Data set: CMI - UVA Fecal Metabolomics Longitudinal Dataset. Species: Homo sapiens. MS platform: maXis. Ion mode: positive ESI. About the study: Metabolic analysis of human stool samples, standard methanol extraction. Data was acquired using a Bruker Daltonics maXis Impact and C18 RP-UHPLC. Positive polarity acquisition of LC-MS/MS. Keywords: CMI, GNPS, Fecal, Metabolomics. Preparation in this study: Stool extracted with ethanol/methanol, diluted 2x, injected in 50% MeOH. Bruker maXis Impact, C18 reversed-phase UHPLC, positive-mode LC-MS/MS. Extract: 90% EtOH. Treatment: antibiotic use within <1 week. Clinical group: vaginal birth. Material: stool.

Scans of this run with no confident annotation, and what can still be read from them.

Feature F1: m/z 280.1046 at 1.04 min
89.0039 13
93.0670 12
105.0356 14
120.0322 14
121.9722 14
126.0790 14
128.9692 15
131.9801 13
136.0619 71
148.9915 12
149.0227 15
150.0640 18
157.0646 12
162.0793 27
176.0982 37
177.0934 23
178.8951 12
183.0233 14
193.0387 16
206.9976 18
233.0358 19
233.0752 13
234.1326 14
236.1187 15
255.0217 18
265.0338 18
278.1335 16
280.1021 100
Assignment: Small ions: 157.0646 C11H9O+, 136.0619 C5H6N5+.

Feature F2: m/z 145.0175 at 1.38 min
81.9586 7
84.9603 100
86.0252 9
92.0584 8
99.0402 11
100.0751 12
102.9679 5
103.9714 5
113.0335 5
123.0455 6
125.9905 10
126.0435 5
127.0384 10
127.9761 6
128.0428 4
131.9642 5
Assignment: Likely inorganic or metal-containing ion.

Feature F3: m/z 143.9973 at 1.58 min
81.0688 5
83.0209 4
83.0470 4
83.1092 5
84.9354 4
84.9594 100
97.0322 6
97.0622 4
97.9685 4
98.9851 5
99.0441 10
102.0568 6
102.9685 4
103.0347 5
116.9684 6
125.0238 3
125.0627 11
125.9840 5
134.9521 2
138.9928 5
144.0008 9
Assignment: Probably not a sample metabolite as such: calcium adduct ion, CaC3H6NO3+.

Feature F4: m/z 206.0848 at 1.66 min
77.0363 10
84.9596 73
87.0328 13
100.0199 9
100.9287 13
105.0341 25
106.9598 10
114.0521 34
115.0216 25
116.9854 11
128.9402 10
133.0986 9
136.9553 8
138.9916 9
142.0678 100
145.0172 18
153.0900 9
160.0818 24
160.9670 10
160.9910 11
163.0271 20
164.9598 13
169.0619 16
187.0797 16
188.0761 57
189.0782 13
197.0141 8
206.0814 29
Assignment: Neutral losses: CH2O2 + H2O to 142.0678, C3H9NO2 to 115.0216. Fragments: 142.0678 C7H12NS+, 115.0216 C5H7OS+, 105.0341 C7H5O+. Likely formula C8H15NO3S ([M+H]+, ion C8H16NO3S+).

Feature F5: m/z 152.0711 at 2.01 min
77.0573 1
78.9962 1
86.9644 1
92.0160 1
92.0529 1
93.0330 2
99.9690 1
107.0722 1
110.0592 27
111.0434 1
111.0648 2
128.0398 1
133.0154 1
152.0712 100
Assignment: Ion formula probably C8H10NO2+. This spectrum alone may not be enough to confirm it.
Ranked candidates for C8H9NO2 [M+H]+: Acetaminophen, CC(=O)Nc1ccc(O)cc1 27%; 2-Acetamidophenol, CC(=O)Nc1ccccc1O 11%; none of these 62%

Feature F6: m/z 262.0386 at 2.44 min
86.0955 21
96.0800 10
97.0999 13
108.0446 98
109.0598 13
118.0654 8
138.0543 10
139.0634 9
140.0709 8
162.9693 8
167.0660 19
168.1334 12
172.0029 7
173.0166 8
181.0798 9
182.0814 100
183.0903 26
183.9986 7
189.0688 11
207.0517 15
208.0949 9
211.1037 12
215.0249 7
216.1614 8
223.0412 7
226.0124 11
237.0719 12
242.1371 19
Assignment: Neutral losses: SO3 to 182.0814. Assigned ions: 182.0814 C9H12NO3+, 138.0543 C7H8NO2+, 108.0446 C6H6NO+, 96.0800 C6H10N+. Likely formula C9H11NO6S ([M+H]+, ion C9H12NO6S+).
Ranked candidates for C9H11NO6S [M+H]+: 2-methoxyacetaminophen sulfate, COc1cc(OS(=O)(=O)O)ccc1NC(C)=O 21%; (4-acetamido-2-methoxyphenyl) hydrogen sulfate, COc1cc(NC(C)=O)ccc1OS(=O)(=O)O 7%; none of these 72%

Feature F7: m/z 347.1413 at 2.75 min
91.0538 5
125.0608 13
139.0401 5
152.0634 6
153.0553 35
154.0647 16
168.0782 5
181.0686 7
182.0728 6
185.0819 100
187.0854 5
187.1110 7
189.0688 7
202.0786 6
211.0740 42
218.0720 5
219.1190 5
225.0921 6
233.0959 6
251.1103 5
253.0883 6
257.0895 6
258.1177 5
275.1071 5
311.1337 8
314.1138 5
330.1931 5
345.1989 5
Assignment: Small ions: 153.0553 C8H9O3+, 91.0538 C7H7+.

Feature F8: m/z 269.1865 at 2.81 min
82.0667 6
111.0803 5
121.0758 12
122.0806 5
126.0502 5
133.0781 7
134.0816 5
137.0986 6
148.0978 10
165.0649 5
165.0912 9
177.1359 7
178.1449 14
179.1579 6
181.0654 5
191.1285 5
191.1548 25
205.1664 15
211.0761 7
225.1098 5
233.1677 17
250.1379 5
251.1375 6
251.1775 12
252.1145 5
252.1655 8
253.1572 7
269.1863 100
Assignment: Small ions: 134.0816 C5H12NO3+, 121.0758 C7H9N2+, 111.0803 C7H11O+.

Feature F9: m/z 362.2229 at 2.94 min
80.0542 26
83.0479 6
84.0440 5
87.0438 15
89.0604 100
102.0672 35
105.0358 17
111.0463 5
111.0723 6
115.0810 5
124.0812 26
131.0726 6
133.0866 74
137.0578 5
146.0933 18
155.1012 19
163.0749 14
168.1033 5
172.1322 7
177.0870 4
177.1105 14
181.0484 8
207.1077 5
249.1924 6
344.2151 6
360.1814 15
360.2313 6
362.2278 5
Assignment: Small ions: 133.0866 C6H13O3+, 89.0604 C4H9O2+, 87.0438 C4H7O2+.

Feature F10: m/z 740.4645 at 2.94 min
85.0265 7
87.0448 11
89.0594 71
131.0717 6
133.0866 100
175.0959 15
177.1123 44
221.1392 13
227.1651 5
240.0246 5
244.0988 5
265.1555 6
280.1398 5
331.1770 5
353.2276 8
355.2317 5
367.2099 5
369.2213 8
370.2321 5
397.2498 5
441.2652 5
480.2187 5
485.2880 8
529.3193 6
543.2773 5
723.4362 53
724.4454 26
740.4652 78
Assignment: Neutral losses: NH3 to 723.4362. Fragments: 723.4362 C32H67O17+, 133.0866 C6H13O3+, 89.0594 C4H9O2+. [M+NH4]+ of C32H66O17; best candidate, uncertain: HO-PEG16-OH, OCCOCCOCCOCCOCCOCCOCCOCCOCCOCCOCCOCCOCCOCCOCCOCCO. Likely class: Organooxygen compounds.
Ranked candidates for C32H66O17 [M+NH4]+: HO-PEG16-OH, OCCOCCOCCOCCOCCOCCOCCOCCOCCOCCOCCOCCOCCOCCOCCOCCO 65%; none of these 35%

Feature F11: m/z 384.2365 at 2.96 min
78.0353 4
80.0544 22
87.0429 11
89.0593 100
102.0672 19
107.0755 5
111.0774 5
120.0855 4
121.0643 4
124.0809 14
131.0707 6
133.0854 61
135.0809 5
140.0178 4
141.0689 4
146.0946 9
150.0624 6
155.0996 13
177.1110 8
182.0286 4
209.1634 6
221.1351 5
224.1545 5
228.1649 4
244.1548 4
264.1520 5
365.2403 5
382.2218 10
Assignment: Small ions: 135.0809 C9H11O+, 131.0707 C6H11O3+, 89.0593 C4H9O2+.

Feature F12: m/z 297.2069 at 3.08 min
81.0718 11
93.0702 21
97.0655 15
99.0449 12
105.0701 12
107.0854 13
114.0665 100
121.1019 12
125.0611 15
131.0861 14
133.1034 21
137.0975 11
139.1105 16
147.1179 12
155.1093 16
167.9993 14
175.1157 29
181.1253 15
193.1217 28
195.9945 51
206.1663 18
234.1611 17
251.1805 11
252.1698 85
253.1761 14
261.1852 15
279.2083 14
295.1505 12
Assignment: Neutral losses: 2 H2O to 261.1852. Small ions: 121.1019 C9H13+, 107.0854 C8H11+, 93.0702 C7H9+.

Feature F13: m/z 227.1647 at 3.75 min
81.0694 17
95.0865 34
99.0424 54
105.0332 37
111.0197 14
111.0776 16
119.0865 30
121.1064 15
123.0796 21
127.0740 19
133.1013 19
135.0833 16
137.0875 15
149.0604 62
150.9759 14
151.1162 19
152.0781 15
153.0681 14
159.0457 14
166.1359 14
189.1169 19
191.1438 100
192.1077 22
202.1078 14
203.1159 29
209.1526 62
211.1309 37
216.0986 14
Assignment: Neutral losses: 2 H2O to 191.1438. Fragments: 191.1438 C13H19O+, 105.0332 C7H5O+, 95.0865 C7H11+. The ion is C13H23O3+. Much of the strong signal is not assigned to this ion.

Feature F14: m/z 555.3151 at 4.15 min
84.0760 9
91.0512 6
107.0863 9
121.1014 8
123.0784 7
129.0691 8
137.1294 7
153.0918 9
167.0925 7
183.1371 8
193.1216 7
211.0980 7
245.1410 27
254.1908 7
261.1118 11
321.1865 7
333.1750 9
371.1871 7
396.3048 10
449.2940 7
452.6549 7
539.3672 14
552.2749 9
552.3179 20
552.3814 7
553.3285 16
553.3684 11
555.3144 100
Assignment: Ion formula probably C27H48NaO10+. Another ion of the same compound would help confirm this.

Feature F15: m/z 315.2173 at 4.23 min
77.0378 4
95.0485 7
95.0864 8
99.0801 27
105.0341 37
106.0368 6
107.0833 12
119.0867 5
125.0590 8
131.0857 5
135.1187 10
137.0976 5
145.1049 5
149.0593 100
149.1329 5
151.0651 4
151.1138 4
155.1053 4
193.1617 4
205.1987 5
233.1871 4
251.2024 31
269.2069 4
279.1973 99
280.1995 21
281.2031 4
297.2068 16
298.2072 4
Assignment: Neutral losses: H2O to 297.2068, 2 H2O to 279.1973, CH2O2 + H2O to 251.2024. Ion formula probably C17H31O5+. This scan alone may not settle the call.
